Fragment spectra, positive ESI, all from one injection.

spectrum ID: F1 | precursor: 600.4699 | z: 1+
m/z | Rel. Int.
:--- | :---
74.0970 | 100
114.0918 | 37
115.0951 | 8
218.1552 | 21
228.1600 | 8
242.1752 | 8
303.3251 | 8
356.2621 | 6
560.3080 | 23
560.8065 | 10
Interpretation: By mass alone: 114.0918 C6H12NO+, 74.0970 C4H12N+. It comes off at 5.6 min.

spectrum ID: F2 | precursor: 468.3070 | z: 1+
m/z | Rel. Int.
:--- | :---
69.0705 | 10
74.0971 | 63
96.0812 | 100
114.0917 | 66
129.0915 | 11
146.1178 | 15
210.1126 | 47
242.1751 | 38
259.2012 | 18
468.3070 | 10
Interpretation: C24H42N3O6+; most likely C24H41N3O6 as [M+H]+. No structure assigned. Class: Carboxylic acids and derivatives. It comes off at 5.6 min.
Structure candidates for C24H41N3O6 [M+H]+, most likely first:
14% COC(=O)CCCCCNC(=O)CCCCCNC(=O)CCCCCN1C(=O)CC(C)C1=O (in silico)
86% something else
Fragment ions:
m/z 69.0705 C5H9+
m/z 74.0971 C4H12N+
m/z 96.0812 C6H10N+
m/z 114.0917 C6H12NO+
m/z 129.0915 C7H13O2+
m/z 146.1178 C7H16NO2+
m/z 210.1126 C11H16NO3+
m/z 242.1751 C13H24NO3+
m/z 468.3070 C24H42N3O6+ (precursor)

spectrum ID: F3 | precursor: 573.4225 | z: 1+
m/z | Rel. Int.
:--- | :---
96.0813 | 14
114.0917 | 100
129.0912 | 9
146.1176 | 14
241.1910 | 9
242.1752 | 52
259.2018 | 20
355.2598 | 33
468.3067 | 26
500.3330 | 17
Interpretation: C29H57N4O7+; most likely C29H53N3O7 as [M+NH4]+. No structure assigned. It comes off at 5.6 min.
Structure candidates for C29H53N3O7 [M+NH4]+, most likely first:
14% COC(=O)CCCCCNC(=O)CCCCCNC(=O)CCCCCNC(=O)CCCCC(=O)OC(C)(C)C (in silico)
86% something else
Fragment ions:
m/z 96.0813 C6H10N+
m/z 114.0917 C6H12NO+
m/z 129.0912 C7H13O2+
m/z 146.1176 C7H16NO2+
m/z 241.1910 C13H25N2O2+
m/z 242.1752 C13H24NO3+
m/z 259.2018 C13H27N2O3+
m/z 355.2598 C19H35N2O4+

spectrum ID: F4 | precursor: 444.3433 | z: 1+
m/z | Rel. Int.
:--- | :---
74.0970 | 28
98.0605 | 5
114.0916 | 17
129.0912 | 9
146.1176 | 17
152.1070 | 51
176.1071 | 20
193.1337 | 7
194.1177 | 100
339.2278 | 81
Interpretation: By mass alone: 146.1176 C7H16NO2+, 129.0912 C7H13O2+, 114.0916 C6H12NO+, 74.0970 C4H12N+. It comes off at 5.6 min.

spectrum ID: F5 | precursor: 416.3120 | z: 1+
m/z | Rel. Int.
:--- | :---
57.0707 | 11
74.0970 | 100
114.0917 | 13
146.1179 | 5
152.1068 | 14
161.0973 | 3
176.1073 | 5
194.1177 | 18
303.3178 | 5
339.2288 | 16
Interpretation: Tentative composition C21H42N3O5+. This ion alone may not settle the call. It comes off at 5.6 min.
Fragment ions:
m/z 57.0707 C4H9+
m/z 74.0970 C4H12N+
m/z 114.0917 C6H12NO+
m/z 146.1179 C7H16NO2+
m/z 152.1068 C9H14NO+
m/z 176.1073 C11H14NO+
m/z 194.1177 C11H16NO2+
m/z 339.2288 C18H31N2O4+ loss of C3H11NO

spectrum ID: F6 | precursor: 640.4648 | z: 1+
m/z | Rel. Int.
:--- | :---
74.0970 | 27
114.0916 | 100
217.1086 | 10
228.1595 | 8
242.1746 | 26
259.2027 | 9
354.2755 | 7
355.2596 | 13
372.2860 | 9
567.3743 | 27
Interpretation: By mass alone: 114.0916 C6H12NO+, 74.0970 C4H12N+. It comes off at 5.7 min.

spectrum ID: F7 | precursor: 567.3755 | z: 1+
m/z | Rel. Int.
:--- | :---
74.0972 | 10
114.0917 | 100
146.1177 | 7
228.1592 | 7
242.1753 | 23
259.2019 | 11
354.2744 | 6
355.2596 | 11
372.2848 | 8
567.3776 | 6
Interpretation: Tentative composition C29H51N4O7+. It comes off at 5.7 min.
Fragment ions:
m/z 74.0972 C4H12N+
m/z 114.0917 C6H12NO+
m/z 146.1177 C7H16NO2+
m/z 242.1753 C13H24NO3+
m/z 259.2019 C13H27N2O3+
m/z 355.2596 C19H35N2O4+
m/z 567.3776 C29H51N4O7+ (precursor)

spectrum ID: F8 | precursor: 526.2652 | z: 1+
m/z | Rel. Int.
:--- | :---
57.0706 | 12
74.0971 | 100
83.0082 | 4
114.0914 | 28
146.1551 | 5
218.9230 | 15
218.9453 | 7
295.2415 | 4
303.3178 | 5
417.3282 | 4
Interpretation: By mass alone: 114.0914 C6H12NO+, 74.0971 C4H12N+. It comes off at 5.7 min.

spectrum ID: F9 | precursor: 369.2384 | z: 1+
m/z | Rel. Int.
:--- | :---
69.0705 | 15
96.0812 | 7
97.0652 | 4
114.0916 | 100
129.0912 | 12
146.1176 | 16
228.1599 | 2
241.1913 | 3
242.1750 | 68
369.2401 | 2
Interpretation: Tentative composition C19H33N2O5+. It comes off at 5.7 min.
Fragment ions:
m/z 69.0705 C5H9+
m/z 96.0812 C6H10N+
m/z 114.0916 C6H12NO+
m/z 129.0912 C7H13O2+
m/z 146.1176 C7H16NO2+
m/z 242.1750 C13H24NO3+
m/z 369.2401 C19H33N2O5+ (precursor)

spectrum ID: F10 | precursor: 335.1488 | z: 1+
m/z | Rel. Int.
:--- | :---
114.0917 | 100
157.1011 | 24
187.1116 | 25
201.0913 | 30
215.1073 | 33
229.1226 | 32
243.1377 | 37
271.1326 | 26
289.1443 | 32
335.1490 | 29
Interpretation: The ion is C18H23O6+. It comes off at 5.7 min.
Fragment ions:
m/z 157.1011 C12H13+
m/z 187.1116 C13H15O+
m/z 201.0913 C13H13O2+
m/z 215.1073 C14H15O2+
m/z 229.1226 C15H17O2+
m/z 289.1443 C17H21O4+ loss of CH2O2
m/z 335.1490 C18H23O6+ (precursor)

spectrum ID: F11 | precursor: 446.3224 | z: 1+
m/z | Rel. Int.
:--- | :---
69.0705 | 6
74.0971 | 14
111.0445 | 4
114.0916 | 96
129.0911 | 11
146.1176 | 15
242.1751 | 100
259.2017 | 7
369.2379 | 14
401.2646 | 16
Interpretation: Tentative composition C22H44N3O6+. It comes off at 5.7 min.
Fragment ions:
m/z 69.0705 C5H9+
m/z 74.0971 C4H12N+
m/z 111.0445 C6H7O2+
m/z 114.0916 C6H12NO+
m/z 129.0911 C7H13O2+
m/z 146.1176 C7H16NO2+
m/z 242.1751 C13H24NO3+
m/z 259.2017 C13H27N2O3+

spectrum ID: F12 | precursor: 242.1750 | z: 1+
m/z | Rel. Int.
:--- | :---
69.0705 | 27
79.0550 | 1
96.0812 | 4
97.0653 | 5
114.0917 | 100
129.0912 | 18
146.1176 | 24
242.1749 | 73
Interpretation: C13H24NO3+; most likely C13H23NO3 as [M+H]+. No structure assigned. It comes off at 5.7 min.
Fragment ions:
m/z 69.0705 C5H9+
m/z 96.0812 C6H10N+
m/z 97.0653 C6H9O+
m/z 114.0917 C6H12NO+
m/z 129.0912 C7H13O2+
m/z 146.1176 C7H16NO2+ loss of C6H8O
m/z 242.1749 C13H24NO3+ (precursor)

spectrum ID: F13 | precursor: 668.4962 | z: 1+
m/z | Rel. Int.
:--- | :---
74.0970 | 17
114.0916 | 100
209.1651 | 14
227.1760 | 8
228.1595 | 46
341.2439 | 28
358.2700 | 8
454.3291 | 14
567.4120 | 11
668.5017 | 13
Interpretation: C35H66N5O7+; most likely C35H65N5O7 as [M+H]+. No structure assigned. It comes off at 5.8 min.
Structure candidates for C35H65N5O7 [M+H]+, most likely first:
7% CCCCC(=O)NCCCCCC(=O)NCCCCCC(=O)NCCCCCC(=O)NCCCCCC(=O)NCCCCCC(=O)O (in silico)
3% CC(C)CC(=O)NCCCCCC(=O)NCCCCCC(=O)NCCCCCC(=O)NCCCCCC(=O)NCCCCCC(=O)O (in silico)
90% something else
Fragment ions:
m/z 74.0970 C4H12N+
m/z 114.0916 C6H12NO+
m/z 209.1651 C12H21N2O+
m/z 227.1760 C12H23N2O2+
m/z 228.1595 C12H22NO3+
m/z 341.2439 C18H33N2O4+
m/z 454.3291 C24H44N3O5+
m/z 567.4120 C30H55N4O6+
m/z 668.5017 C35H66N5O7+ (precursor)

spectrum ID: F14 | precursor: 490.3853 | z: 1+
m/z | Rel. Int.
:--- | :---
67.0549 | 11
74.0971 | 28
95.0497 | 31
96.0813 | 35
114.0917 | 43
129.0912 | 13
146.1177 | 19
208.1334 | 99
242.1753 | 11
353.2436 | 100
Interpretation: By mass alone: 146.1177 C7H16NO2+, 129.0912 C7H13O2+, 114.0917 C6H12NO+, 96.0813 C6H10N+, 95.0497 C6H7O+, 74.0971 C4H12N+, 67.0549 C5H7+. It comes off at 5.8 min.

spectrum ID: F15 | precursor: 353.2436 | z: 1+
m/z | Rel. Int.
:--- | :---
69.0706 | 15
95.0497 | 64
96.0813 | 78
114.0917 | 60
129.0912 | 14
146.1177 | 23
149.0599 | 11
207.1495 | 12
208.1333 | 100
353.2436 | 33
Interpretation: C19H33N2O4+; most likely C19H32N2O4 as [M+H]+. No structure assigned. Class: Fatty Acyls. It comes off at 5.8 min.
Fragment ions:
m/z 69.0706 C5H9+
m/z 95.0497 C6H7O+
m/z 96.0813 C6H10N+
m/z 114.0917 C6H12NO+
m/z 129.0912 C7H13O2+
m/z 146.1177 C7H16NO2+
m/z 149.0599 C9H9O2+
m/z 207.1495 C12H19N2O+
m/z 208.1333 C12H18NO2+
m/z 353.2436 C19H33N2O4+ (precursor)

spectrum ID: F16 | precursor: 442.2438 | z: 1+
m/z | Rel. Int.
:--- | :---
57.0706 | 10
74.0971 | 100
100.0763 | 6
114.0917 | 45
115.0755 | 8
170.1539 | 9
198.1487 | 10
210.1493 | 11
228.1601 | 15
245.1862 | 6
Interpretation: By mass alone: 115.0755 C6H11O2+, 114.0917 C6H12NO+, 100.0763 C5H10NO+, 74.0971 C4H12N+. It comes off at 5.8 min.

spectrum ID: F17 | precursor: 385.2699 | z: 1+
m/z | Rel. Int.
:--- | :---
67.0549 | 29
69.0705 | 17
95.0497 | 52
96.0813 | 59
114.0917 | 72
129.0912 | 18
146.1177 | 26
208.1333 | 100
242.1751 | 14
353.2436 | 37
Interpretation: C20H37N2O5+; most likely C20H36N2O5 as [M+H]+. No structure assigned. It comes off at 5.8 min.
Fragment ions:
m/z 67.0549 C5H7+
m/z 69.0705 C5H9+
m/z 95.0497 C6H7O+
m/z 96.0813 C6H10N+
m/z 114.0917 C6H12NO+
m/z 129.0912 C7H13O2+
m/z 146.1177 C7H16NO2+
m/z 208.1333 C12H18NO2+
m/z 242.1751 C13H24NO3+

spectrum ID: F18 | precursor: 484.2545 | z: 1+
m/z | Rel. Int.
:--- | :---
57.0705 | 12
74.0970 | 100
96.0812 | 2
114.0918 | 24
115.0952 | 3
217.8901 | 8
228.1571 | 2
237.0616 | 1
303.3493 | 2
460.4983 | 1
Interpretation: Candidate ion formulas, none certain: C24H38NO9+ (score 0.82, explains 73%). By mass alone: 114.0918 C6H12NO+, 74.0970 C4H12N+, 57.0705 C4H9+. It comes off at 5.8 min.

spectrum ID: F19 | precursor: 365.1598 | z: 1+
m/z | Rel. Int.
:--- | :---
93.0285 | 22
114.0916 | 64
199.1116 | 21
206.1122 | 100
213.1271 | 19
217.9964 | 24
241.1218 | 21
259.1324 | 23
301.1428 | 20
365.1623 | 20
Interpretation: Tentative composition C19H25O7+. A better scan would help confirm this. It comes off at 5.8 min.

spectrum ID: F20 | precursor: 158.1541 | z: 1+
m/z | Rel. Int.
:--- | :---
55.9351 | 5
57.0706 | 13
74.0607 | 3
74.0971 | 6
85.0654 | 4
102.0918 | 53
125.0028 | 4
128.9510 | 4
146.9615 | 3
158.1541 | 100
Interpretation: C9H20NO+; most likely C9H19NO as [M+H]+. No structure assigned. It comes off at 5.8 min.
Structure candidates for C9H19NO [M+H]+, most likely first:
6% 3-methyl-N-(2-methylpropyl)butanamide, CC(C)CNC(=O)CC(C)C
6% N-(2-methylpropyl)pentanamide, CCCCC(=O)NCC(C)C
5% N,N-dibutylformamide, CCCCN(C=O)CCCC
83% something else
Fragment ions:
m/z 57.0706 C4H9+
m/z 74.0607 C3H8NO+ loss of C6H12
m/z 74.0971 C4H12N+ loss of C5H8O
m/z 85.0654 C5H9O+ loss of C4H11N
m/z 102.0918 C5H12NO+ loss of C4H8
m/z 158.1541 C9H20NO+ (precursor)

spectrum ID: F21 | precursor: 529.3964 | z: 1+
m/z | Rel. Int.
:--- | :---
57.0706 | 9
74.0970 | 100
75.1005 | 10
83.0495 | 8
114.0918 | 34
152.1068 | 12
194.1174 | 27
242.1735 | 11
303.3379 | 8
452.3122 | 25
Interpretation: By mass alone: 114.0918 C6H12NO+, 83.0495 C5H7O+, 74.0970 C4H12N+, 57.0706 C4H9+. It comes off at 5.9 min.

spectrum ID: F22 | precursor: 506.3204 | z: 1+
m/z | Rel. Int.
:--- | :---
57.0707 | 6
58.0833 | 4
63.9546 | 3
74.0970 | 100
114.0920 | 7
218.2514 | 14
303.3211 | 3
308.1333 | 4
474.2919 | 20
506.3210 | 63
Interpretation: By mass alone: 114.0920 C6H12NO+, 74.0970 C4H12N+. It comes off at 5.9 min.

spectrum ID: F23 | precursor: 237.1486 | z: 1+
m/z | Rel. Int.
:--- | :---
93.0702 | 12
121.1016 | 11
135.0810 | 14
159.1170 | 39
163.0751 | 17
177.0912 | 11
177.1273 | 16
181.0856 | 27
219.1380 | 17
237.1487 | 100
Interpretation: C14H21O3+; most likely C14H20O3 as [M+H]+. No structure assigned. It comes off at 5.9 min.
Fragment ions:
m/z 93.0702 C7H9+
m/z 121.1016 C9H13+
m/z 135.0810 C9H11O+
m/z 159.1170 C12H15+ loss of C2H6O3
m/z 163.0751 C10H11O2+ loss of C4H10O
m/z 177.0912 C11H13O2+ loss of C3H8O
m/z 177.1273 C12H17O+ loss of C2H4O2
m/z 181.0856 C10H13O3+ loss of C4H8
m/z 219.1380 C14H19O2+ loss of H2O
m/z 237.1487 C14H21O3+ (precursor)

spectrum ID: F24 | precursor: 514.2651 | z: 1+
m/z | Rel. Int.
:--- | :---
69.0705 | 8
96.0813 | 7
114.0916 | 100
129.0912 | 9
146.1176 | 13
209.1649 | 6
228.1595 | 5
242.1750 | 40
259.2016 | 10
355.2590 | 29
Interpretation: Tentative composition C25H40NO10+. This ion alone may not settle the call. It comes off at 5.9 min.
Fragment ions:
m/z 69.0705 C5H9+
m/z 96.0813 C6H10N+
m/z 114.0916 C6H12NO+
m/z 129.0912 C7H13O2+
m/z 146.1176 C7H16NO2+
m/z 228.1595 C12H22NO3+
m/z 242.1750 C13H24NO3+

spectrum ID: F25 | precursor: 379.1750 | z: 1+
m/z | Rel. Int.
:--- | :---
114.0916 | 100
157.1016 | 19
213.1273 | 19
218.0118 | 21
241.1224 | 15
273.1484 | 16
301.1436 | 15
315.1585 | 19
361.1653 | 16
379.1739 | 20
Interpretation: Tentative composition C20H27O7+. It comes off at 5.9 min.
Fragment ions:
m/z 157.1016 C12H13+
m/z 213.1273 C15H17O+
m/z 241.1224 C16H17O2+
m/z 301.1436 C18H21O4+ loss of C2H6O3
m/z 361.1653 C20H25O6+ loss of H2O
m/z 379.1739 C20H27O7+ (precursor)

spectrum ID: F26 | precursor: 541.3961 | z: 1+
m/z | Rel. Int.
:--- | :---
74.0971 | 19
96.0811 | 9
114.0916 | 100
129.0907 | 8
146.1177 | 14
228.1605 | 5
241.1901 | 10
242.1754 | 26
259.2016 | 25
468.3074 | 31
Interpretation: Tentative composition C28H53N4O6+. It comes off at 5.9 min.
Fragment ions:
m/z 74.0971 C4H12N+
m/z 96.0811 C6H10N+
m/z 114.0916 C6H12NO+
m/z 129.0907 C7H13O2+
m/z 146.1177 C7H16NO2+
m/z 228.1605 C12H22NO3+
m/z 242.1754 C13H24NO3+
m/z 259.2016 C13H27N2O3+
m/z 468.3074 C24H42N3O6+ loss of C4H11N

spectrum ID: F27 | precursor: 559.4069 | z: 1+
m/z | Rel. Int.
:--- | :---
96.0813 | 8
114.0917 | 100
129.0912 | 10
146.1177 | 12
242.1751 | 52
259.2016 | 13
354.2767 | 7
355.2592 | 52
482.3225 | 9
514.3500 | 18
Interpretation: Tentative composition C28H55N4O7+. This spectrum alone may not be enough to confirm it. It comes off at 6.0 min.
Fragment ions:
m/z 96.0813 C6H10N+
m/z 114.0917 C6H12NO+
m/z 129.0912 C7H13O2+
m/z 146.1177 C7H16NO2+
m/z 242.1751 C13H24NO3+
m/z 354.2767 C19H36N3O3+
m/z 514.3500 C26H48N3O7+ loss of C2H7N

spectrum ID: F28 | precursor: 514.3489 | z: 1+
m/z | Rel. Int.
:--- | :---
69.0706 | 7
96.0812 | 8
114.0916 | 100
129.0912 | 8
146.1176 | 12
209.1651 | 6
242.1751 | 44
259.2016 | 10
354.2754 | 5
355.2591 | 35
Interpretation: [M+H]+ of C26H47N3O7, probably COC(=O)CCCCCNC(=O)CCCCCNC(=O)CCCCCNC(=O)CCCCC(=O)OC. It comes off at 6.0 min.
Structure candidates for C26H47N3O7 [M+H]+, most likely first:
73% COC(=O)CCCCCNC(=O)CCCCCNC(=O)CCCCCNC(=O)CCCCC(=O)OC
27% something else
Fragment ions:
m/z 69.0706 C5H9+
m/z 96.0812 C6H10N+
m/z 114.0916 C6H12NO+
m/z 129.0912 C7H13O2+ from *CCCCCC(=O)OC
m/z 146.1176 C7H16NO2+ from *NCCCCCC(=O)OC
m/z 209.1651 C12H21N2O+
m/z 242.1751 C13H24NO3+ from *CCCCCC(=O)NCCCCCC(=O)OC
m/z 259.2016 C13H27N2O3+ from *NCCCCCC(=O)NCCCCCC(=O)OC

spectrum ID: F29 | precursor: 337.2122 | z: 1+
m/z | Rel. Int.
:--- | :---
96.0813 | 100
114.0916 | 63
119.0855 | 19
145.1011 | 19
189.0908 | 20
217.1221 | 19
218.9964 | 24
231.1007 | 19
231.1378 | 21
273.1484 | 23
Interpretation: Candidate ion formulas, none certain: C18H29N2O4+ (score 0.23, explains 36%). By mass alone: 119.0855 C9H11+, 114.0916 C6H12NO+, 96.0813 C6H10N+. It comes off at 6.0 min.

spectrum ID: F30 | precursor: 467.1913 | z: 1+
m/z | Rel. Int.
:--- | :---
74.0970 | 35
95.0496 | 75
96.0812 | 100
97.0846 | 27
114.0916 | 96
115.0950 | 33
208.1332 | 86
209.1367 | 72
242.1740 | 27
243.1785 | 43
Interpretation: By mass alone: 114.0916 C6H12NO+, 96.0812 C6H10N+, 95.0496 C6H7O+, 74.0970 C4H12N+. It comes off at 6.0 min.

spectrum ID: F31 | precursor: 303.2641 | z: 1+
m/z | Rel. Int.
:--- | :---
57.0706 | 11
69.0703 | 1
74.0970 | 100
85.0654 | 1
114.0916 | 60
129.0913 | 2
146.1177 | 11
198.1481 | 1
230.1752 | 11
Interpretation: Tentative composition C16H35N2O3+. A better scan would help confirm this. It comes off at 6.0 min.
Fragment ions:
m/z 57.0706 C4H9+
m/z 74.0970 C4H12N+
m/z 114.0916 C6H12NO+
m/z 146.1177 C7H16NO2+
m/z 230.1752 C12H24NO3+ loss of C4H11N

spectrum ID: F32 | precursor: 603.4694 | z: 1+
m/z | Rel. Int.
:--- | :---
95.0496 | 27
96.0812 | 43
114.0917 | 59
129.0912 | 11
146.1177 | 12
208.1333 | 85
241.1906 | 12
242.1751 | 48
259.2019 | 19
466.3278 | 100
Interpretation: By mass alone: 146.1177 C7H16NO2+, 129.0912 C7H13O2+, 114.0917 C6H12NO+, 96.0812 C6H10N+, 95.0496 C6H7O+. It comes off at 6.0 min.

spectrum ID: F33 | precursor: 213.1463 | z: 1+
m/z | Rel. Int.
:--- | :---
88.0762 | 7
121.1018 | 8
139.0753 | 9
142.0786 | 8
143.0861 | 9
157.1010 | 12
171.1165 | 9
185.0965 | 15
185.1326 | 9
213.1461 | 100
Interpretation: The ion is C10H22NaO3+. This ion alone may not settle the call. It comes off at 6.0 min.

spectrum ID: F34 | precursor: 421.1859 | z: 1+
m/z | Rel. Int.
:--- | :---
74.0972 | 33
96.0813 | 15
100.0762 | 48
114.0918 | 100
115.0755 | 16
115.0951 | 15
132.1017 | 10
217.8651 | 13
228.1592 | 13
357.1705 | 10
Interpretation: The ion is C22H29O8+. A better scan would help confirm this. Some main peaks are unassigned, so the spectrum may be mixed. It comes off at 6.0 min.

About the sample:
Source given for the study: environmental samples
MS platform: Q Exactive HF
Preparation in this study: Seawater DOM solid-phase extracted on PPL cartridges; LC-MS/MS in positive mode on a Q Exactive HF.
Setting: ocean cast 43
Material: seawater dissolved organic matter
Extract: PPL solid-phase extraction
Method: LC-MS/MS positive mode, Q Exactive HF
Project: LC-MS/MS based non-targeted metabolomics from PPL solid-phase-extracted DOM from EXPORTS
Keywords: DOM, LC-MS/MS
